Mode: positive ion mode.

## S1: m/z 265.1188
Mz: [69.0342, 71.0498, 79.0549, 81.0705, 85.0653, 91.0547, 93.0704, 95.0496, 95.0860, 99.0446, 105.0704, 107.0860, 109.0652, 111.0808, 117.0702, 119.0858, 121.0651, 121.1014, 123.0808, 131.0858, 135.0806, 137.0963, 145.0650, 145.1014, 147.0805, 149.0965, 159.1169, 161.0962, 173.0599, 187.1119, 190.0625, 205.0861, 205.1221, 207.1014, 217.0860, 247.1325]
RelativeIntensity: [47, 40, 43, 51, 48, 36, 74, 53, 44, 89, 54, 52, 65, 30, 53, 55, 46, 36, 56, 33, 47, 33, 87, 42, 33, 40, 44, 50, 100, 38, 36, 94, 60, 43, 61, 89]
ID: Best ion formula, uncertain: C13H17N2O4+. (p = 0.60). RT 212 s.

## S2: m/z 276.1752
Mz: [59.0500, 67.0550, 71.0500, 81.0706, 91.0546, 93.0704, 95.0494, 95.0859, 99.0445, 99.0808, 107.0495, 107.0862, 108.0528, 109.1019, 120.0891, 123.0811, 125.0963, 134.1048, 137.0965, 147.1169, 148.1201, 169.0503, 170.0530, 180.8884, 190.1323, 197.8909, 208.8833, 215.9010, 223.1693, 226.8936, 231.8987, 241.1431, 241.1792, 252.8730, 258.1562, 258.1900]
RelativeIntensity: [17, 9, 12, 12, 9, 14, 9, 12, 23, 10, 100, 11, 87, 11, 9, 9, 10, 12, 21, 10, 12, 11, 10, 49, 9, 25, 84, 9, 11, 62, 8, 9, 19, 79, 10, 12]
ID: Low-mass fragments fit 95.0859 C7H11+, 93.0704 C7H9+, 81.0706 C6H9+, 71.0500 C4H7O+, 59.0500 C3H7O+. Formula: undetermined. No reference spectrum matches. RT 212 s.

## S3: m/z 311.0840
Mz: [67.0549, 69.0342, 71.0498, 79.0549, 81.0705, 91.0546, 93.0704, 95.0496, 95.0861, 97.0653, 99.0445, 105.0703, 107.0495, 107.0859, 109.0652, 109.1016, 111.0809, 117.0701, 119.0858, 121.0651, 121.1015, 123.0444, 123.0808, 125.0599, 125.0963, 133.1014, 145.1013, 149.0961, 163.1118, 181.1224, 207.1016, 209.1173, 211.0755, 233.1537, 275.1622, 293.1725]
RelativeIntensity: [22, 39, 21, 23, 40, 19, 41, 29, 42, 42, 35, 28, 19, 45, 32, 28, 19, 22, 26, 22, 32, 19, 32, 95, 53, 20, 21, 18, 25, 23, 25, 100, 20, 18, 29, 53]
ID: Tentatively Sulfadimethoxine, COc1cc(NS(=O)(=O)c2ccc(N)cc2)nc(OC)n1 or a related isomer (C12H14N4O4S, [M+H]+). This scan alone may not settle the call. (p = 0.57). RT 212 s.
Possible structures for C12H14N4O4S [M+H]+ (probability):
- Sulfadimethoxine, COc1cc(NS(=O)(=O)c2ccc(N)cc2)nc(OC)n1 (23%)
- Sulfadoxine, COc1ncnc(NS(=O)(=O)c2ccc(N)cc2)c1OC (5%)
- sulphamoprine, COc1cc(OC)nc(NS(=O)(=O)c2ccc(N)cc2)n1 (4%)
- not listed (68%)

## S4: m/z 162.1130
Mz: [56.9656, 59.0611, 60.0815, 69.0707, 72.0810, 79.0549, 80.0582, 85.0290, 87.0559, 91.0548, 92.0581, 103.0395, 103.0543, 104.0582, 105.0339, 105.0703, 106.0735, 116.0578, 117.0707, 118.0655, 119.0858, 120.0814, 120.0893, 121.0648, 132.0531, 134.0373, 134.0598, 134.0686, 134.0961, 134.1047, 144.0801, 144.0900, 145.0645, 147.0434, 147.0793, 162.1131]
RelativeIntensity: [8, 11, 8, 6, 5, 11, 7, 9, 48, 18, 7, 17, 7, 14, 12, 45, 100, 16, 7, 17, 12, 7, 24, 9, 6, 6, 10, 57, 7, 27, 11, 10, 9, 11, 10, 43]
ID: Mass differences fit C3H9N to 103.0395. The ion is C7H16NO3+. This scan alone may not settle the call. RT 212 s.

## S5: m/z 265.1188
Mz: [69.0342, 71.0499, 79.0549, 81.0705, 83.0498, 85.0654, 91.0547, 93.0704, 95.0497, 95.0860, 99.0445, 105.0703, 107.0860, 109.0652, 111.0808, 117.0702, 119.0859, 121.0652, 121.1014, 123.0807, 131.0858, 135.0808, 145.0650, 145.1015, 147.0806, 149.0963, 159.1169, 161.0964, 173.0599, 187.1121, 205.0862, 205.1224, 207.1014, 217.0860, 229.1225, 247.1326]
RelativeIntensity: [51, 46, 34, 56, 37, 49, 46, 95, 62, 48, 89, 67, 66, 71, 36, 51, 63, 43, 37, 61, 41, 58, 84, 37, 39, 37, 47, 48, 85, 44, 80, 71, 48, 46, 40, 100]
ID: Fragment formulas: 173.0599 C11H9O2+, 145.0650 C10H9O+, 99.0445 C5H7O2+, 93.0704 C7H9+. Best ion formula, uncertain: C13H17N2O4+. (p = 0.60). RT 213 s.

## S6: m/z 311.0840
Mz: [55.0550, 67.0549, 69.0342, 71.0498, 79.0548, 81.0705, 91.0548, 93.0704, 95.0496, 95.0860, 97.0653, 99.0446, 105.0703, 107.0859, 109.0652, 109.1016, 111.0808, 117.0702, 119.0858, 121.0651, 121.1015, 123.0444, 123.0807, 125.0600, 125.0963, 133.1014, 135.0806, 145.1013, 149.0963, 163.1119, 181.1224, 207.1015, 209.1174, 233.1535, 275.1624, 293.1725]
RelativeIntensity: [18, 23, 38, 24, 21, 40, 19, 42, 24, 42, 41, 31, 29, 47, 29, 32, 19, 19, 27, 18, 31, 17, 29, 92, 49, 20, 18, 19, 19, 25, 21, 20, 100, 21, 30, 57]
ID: Tentatively Sulfadimethoxine, COc1cc(NS(=O)(=O)c2ccc(N)cc2)nc(OC)n1 or a related isomer (C12H14N4O4S, [M+H]+). This scan alone may not settle the call. (p = 0.61). RT 213 s.
Possible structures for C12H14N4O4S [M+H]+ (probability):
- Sulfadimethoxine, COc1cc(NS(=O)(=O)c2ccc(N)cc2)nc(OC)n1 (27%)
- Sulfadoxine, COc1ncnc(NS(=O)(=O)c2ccc(N)cc2)c1OC (6%)
- sulphamoprine, COc1cc(OC)nc(NS(=O)(=O)c2ccc(N)cc2)n1 (4%)
- not listed (63%)

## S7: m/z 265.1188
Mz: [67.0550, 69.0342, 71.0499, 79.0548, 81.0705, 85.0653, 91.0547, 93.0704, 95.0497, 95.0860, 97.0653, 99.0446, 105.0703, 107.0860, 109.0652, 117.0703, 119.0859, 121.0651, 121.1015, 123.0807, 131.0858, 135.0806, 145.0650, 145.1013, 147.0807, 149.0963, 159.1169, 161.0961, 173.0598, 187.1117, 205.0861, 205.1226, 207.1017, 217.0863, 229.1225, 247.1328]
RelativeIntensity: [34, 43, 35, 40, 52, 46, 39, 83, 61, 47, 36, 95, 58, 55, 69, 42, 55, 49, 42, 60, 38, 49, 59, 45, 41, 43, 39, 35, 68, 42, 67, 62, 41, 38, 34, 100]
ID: The ion is C13H17N2O4+. Class: Carboxylic acids and derivatives. This scan alone may not settle the call. (p = 0.98). RT 213 s.

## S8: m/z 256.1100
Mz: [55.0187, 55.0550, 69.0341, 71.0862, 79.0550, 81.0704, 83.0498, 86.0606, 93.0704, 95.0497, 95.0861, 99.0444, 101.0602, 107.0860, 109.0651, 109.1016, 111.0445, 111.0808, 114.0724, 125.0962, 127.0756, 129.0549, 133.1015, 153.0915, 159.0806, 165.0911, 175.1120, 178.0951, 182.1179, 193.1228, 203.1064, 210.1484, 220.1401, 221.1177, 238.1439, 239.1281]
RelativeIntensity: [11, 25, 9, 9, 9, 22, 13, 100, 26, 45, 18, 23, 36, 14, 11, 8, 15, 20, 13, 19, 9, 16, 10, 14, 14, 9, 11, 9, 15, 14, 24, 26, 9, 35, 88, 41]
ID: Best ion formula, uncertain: C13H19ClNO2+. This spectrum alone may not be enough to confirm it. (p = 0.57). RT 213 s.
Possible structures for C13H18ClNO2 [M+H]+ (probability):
- Radafaxine, CC1NC(C)(C)COC1(O)c1cccc(Cl)c1 (20%)
- hydroxybupropion, CC(NC(C)(C)CO)C(=O)c1cccc(Cl)c1 (3%)
- 2-(4-chlorophenyl)-3,5,5-trimethylmorpholin-2-ol, CC1NC(C)(C)COC1(O)c1ccc(Cl)cc1 (3%)
- not listed (74%)

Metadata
Source given for the study: chemicals
Instrument: Q Exactive Plus
Study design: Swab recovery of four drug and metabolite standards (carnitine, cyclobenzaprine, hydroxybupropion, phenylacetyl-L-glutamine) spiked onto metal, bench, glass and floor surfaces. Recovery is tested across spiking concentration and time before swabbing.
Sample: dose: 0.01 uM; material: hydroxybupropion; time: 45 min; setting: Metal surface
Data set: Swabbing Project Massive Documents data
Repository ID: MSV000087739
